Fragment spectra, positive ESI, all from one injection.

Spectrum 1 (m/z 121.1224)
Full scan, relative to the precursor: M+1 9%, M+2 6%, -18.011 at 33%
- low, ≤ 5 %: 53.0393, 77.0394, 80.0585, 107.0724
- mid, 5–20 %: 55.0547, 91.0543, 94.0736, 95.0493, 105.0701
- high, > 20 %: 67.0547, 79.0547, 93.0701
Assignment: Formula: undetermined. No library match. RT 7.1 min. Energy setting: 40.

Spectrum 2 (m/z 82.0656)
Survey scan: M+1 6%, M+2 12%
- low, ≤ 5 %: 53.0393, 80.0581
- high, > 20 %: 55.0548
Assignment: Tentative composition C5H8N+. Confidence 0.64. RT 7.0 min. Energy setting: 40.
Peak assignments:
  53.0393: C4H5+ (CH3N lost)
  55.0548: C4H7+ (HCN lost)

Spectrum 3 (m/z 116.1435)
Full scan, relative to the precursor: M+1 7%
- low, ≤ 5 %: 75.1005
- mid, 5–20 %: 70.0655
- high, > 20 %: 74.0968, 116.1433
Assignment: Likely formula C7H17N ([M+H]+, ion C7H18N+). Class: Organonitrogen compounds. Confidence 0.89. RT 7.1 min. Energy setting: 40.
Structure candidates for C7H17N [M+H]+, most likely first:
  Butylisopropylamine, CCCCNC(C)C (0.17)
  methanidyl(dipropyl)azanium, [CH2-][NH+](CCC)CCC (0.03)
  something else (0.80)
Peak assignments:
  74.0968: C4H12N+ (C3H6 lost)
  116.1433: C7H18N+ precursor

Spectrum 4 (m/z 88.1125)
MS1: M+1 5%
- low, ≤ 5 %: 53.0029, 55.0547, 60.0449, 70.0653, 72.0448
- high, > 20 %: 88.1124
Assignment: Formula: undetermined. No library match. RT 7.0 min. Energy setting: 40.

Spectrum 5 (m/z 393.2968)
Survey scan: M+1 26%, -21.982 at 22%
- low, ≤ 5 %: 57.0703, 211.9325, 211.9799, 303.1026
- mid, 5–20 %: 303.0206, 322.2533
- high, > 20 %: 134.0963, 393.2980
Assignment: By mass alone: 134.0963 C9H12N+, 57.0703 C4H9+. Formula: undetermined. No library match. RT 7.0 min. Energy setting: 40.

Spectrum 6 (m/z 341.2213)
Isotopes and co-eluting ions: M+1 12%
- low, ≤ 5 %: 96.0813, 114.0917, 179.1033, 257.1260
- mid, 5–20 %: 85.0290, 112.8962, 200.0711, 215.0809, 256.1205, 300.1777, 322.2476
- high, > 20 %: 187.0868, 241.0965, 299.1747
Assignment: Neutral losses: C3H6 to 299.1747. Candidate ion formulas, none certain: C21H29N2O2+ 0.62. Under C21H29N2O2+: peaks explained: 299.1747 C18H23N2O2+, 241.0965 C14H13N2O2+, 215.0809 C12H11N2O2+, 200.0711 C12H10NO2+, 187.0868 C11H11N2O+, 114.0917 C6H12NO+, 96.0813 C6H10N+, 85.0290 C4H5O2+. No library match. RT 7.1 min. Energy setting: 40.

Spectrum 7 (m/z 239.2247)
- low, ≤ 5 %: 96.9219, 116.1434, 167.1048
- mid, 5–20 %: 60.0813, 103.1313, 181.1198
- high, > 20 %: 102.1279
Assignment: By mass alone: 102.1279 C6H16N+, 60.0813 C3H10N+. Formula: undetermined. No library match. RT 7.0 min. Energy setting: 40.

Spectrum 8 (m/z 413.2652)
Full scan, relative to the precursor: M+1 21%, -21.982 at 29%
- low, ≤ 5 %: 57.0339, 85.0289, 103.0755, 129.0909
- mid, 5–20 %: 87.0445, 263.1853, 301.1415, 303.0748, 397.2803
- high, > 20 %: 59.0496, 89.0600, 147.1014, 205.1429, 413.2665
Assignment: Candidate ion formulas, none certain: C19H42O7P+ 0.56; C24H38NaO4+ 0.19. If right, neutral C19H41O7P, [M+H]+. Under C19H42O7P+: assigned ions: 301.1415 C11H26O7P+, 205.1429 C10H21O4+, 147.1014 C7H15O3+, 89.0600 C4H9O2+, 87.0445 C4H7O2+, 59.0496 C3H7O+. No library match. RT 7.1 min. Energy setting: 40.

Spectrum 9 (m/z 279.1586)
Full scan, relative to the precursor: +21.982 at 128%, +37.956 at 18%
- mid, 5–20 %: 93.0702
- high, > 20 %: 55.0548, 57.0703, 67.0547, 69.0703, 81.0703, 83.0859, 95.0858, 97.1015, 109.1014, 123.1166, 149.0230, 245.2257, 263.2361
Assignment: Likely formula C16H22O4 ([M+H]+, ion C16H23O4+). Class: Benzene and substituted derivatives. Confidence 0.98. RT 7.0 min. Energy setting: 40.
Structure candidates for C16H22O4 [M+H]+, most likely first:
  Dibutyl phthalate, CCCCOC(=O)c1ccccc1C(=O)OCCCC (0.30)
  Diisobutyl phthalate, CC(C)COC(=O)c1ccccc1C(=O)OCC(C)C (0.11)
  something else (0.59)
Peak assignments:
  55.0548: C4H7+
  57.0703: C4H9+
  67.0547: C5H7+
  69.0703: C5H9+
  81.0703: C6H9+
  83.0859: C6H11+
  93.0702: C7H9+
  95.0858: C7H11+
  97.1015: C7H13+
  109.1014: C8H13+
  123.1166: C9H15+
  149.0230: C8H5O3+

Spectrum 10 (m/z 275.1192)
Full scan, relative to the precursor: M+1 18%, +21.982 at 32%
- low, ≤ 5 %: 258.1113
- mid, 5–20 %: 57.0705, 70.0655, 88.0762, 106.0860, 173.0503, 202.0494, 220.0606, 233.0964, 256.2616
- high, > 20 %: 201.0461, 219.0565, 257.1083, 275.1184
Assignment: Neutral losses: H2O to 257.1083, C4H8 to 219.0565. By mass alone: 106.0860 C4H12NO2+, 88.0762 C4H10NO+, 70.0655 C4H8N+, 57.0705 C4H9+. Formula: undetermined. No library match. RT 7.0 min. Energy setting: 40.

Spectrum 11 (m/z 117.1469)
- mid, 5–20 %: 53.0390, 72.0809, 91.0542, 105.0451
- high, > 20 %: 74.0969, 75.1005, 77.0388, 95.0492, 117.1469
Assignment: The ion is C7H18N+. The selected precursor is its M+1 isotope peak. RT 7.0 min. Energy setting: 40.

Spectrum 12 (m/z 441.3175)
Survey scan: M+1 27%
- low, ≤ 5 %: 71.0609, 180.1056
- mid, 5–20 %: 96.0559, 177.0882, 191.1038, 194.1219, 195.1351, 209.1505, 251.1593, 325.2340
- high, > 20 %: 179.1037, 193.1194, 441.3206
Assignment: By mass alone: 96.0559 C4H6N3+. Candidate ion formulas, none certain: C21H41N6O4+ 0.10. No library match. RT 7.0 min. Energy setting: 40.

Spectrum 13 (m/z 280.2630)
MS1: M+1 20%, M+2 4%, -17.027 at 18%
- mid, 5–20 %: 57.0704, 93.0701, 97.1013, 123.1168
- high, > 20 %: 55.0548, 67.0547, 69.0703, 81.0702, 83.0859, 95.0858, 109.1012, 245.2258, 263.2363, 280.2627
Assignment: A weak lead: FA 18:2 amide, C18H33NO, [M+H]+. Confidence 0.66. RT 7.0 min. Energy setting: 40.
Peak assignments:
  55.0548: C4H7+
  57.0704: C4H9+
  67.0547: C5H7+
  69.0703: C5H9+
  81.0702: C6H9+
  83.0859: C6H11+
  93.0701: C7H9+
  95.0858: C7H11+
  97.1013: C7H13+
  109.1012: C8H13+
  123.1168: C9H15+
  245.2258: C18H29+ (H2O + NH3 lost)
  263.2363: C18H31O+ (NH3 lost)
  280.2627: C18H34NO+ precursor

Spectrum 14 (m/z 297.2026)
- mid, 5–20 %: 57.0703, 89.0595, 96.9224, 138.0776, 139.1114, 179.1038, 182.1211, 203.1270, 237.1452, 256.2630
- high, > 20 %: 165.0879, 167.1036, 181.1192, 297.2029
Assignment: By mass alone: 138.0776 C5H8N5+, 89.0595 C4H9O2+, 57.0703 C4H9+. Candidate ion formulas, none certain: C13H25N6O2+ 0.12. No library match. RT 7.1 min. Energy setting: 40.

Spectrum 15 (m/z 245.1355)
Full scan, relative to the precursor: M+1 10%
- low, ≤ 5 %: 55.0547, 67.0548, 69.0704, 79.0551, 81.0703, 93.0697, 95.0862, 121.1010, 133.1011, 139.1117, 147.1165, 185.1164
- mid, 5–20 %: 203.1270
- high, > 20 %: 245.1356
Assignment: By mass alone: 147.1165 C11H15+, 133.1011 C10H13+, 121.1010 C9H13+, 95.0862 C7H11+, 93.0697 C7H9+, 81.0703 C6H9+, 69.0704 C5H9+, 67.0548 C5H7+, 55.0547 C4H7+. Formula: undetermined. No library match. RT 7.1 min. Energy setting: 40.

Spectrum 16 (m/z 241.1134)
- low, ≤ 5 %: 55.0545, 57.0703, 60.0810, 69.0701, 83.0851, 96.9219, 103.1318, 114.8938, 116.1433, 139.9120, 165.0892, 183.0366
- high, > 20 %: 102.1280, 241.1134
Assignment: By mass alone: 60.0810 C3H10N+. Formula: undetermined. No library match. RT 7.1 min. Energy setting: 40.

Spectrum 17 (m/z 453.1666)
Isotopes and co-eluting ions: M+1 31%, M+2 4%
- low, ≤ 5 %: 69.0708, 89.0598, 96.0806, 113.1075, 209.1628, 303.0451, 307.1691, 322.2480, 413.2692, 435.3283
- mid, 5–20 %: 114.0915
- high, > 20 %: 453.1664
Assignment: Tentative composition C24H30KO6+. Another ion of the same compound would help confirm this. RT 7.1 min. Energy setting: 40.

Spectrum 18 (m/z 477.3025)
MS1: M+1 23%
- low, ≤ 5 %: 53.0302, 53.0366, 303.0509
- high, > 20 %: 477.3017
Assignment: The ion is C22H46NaO9+. Another ion of the same compound would help confirm this. RT 7.0 min. Energy setting: 40.

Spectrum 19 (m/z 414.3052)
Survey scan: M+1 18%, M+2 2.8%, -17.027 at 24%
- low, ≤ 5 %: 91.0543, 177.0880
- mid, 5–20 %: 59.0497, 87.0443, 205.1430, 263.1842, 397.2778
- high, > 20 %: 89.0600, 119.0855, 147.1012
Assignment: Likely formula C19H40O8 ([M+NH4]+, ion C19H44NO8+). Confidence 0.77. RT 7.1 min. Energy setting: 40.
Peak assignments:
  59.0497: C3H7O+
  87.0443: C4H7O2+
  89.0600: C4H9O2+
  91.0543: C7H7+
  119.0855: C9H11+
  147.1012: C7H15O3+
  205.1430: C10H21O4+

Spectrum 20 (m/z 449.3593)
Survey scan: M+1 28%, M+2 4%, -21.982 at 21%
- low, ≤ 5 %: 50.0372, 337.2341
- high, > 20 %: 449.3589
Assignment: Likely formula C26H50O4 ([M+Na]+, ion C26H50NaO4+). Class: Fatty Acyls. Confidence 0.78. RT 7.1 min. Energy setting: 40.
Structure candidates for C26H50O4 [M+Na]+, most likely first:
  bis (2ethylhexyl) sebacate, CCCCC(CC)COC(=O)CCCCCCCCC(=O)OCC(CC)CCCC (0.16)
  Dioctyl sebacate, CCCCCCCCOC(=O)CCCCCCCCC(=O)OCCCCCCCC (0.12)
  bis(6-methylheptyl) decanedioate, CC(C)CCCCCOC(=O)CCCCCCCCC(=O)OCCCCCC(C)C (0.07)
  something else (0.65)
Peak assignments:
  337.2341: C18H34NaO4+
  449.3589: C26H50NaO4+ precursor

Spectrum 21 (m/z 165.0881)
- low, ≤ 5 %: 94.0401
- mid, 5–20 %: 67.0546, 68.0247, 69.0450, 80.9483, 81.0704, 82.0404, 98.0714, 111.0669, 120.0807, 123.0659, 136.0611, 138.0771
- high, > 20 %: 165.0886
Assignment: Tentative composition C6H9N6+. This spectrum alone may not be enough to confirm it. Confidence 0.83. RT 7.1 min. Energy setting: 40.
Peak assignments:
  69.0450: C3H5N2+ (C3H4N4 lost)
  82.0404: C3H4N3+ (C3H5N3 lost)
  94.0401: C4H4N3+ (C2H5N3 lost)
  98.0714: C4H8N3+ (C2HN3 lost)
  111.0669: C4H7N4+ (C2H2N2 lost)
  123.0659: C5H7N4+ (CH2N2 lost)
  136.0611: C5H6N5+ (CH3N lost)
  138.0771: C5H8N5+ (HCN lost)
  165.0886: C6H9N6+ precursor

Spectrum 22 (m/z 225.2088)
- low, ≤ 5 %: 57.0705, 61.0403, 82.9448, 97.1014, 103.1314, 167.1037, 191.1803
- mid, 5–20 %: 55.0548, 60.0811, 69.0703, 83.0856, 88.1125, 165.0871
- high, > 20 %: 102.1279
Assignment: By mass alone: 102.1279 C6H16N+, 88.1125 C5H14N+, 60.0811 C3H10N+. Formula: undetermined. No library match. RT 7.0 min. Energy setting: 40.

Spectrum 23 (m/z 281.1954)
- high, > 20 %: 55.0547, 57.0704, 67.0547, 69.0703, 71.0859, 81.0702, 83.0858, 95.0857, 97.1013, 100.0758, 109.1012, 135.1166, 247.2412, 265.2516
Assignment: Tentative composition C13H29O6+. Confidence 0.65. The spectrum may be mixed. RT 7.1 min. Energy setting: 40.
Peak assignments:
  55.0547: C4H7+
  57.0704: C4H9+
  67.0547: C5H7+
  69.0703: C5H9+
  71.0859: C5H11+
  81.0702: C6H9+
  83.0858: C6H11+
  95.0857: C7H11+
  97.1013: C7H13+
  109.1012: C8H13+
  135.1166: C10H15+

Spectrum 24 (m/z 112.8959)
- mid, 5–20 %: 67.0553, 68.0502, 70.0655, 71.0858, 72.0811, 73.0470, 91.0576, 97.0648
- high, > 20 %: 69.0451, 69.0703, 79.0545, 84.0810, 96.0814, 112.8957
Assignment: Formula: undetermined. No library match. RT 7.0 min. Energy setting: 40.

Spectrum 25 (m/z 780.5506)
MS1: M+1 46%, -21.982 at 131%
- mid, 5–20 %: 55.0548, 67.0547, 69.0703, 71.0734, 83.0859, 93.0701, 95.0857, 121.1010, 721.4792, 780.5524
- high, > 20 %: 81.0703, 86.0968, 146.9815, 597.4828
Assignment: Likely formula C42H80NO8P ([M+Na]+, ion C42H80NNaO8P+). Class: Glycerophospholipids. Confidence 0.89. RT 7.0 min. Energy setting: 40.
Peak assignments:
  55.0548: C4H7+
  67.0547: C5H7+
  69.0703: C5H9+
  81.0703: C6H9+
  83.0859: C6H11+
  86.0968: C5H12N+
  93.0701: C7H9+
  95.0857: C7H11+
  121.1010: C9H13+
  146.9815: C2H5NaO4P+
  721.4792: C39H71NaO8P+ (C3H9N lost)
  780.5524: C42H80NNaO8P+ precursor

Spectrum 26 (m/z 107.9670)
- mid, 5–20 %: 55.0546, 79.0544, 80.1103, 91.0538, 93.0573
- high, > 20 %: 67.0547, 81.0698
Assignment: Formula: undetermined. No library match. RT 7.1 min. Energy setting: 40.

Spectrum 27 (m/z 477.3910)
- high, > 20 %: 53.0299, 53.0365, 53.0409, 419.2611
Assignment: The ion is C28H54NaO4+. Another ion of the same compound would help confirm this. The spectrum may be mixed. RT 7.1 min. Energy setting: 40.

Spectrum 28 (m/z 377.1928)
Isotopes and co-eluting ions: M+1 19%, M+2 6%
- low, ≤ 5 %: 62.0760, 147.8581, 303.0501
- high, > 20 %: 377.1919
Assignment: The ion is C16H34KO7+. Another ion of the same compound would help confirm this. RT 7.1 min. Energy setting: 40.

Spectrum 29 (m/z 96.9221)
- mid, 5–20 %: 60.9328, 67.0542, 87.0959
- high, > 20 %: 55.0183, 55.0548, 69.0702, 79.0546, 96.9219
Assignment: Formula: undetermined. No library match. RT 7.1 min. Energy setting: 40.

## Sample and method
Sample origin: Homo sapiens
Mass spectrometer: Thermo Orbitrap Exploris 120
Method: positive ion mode, C18
Material: whole blood
Sample: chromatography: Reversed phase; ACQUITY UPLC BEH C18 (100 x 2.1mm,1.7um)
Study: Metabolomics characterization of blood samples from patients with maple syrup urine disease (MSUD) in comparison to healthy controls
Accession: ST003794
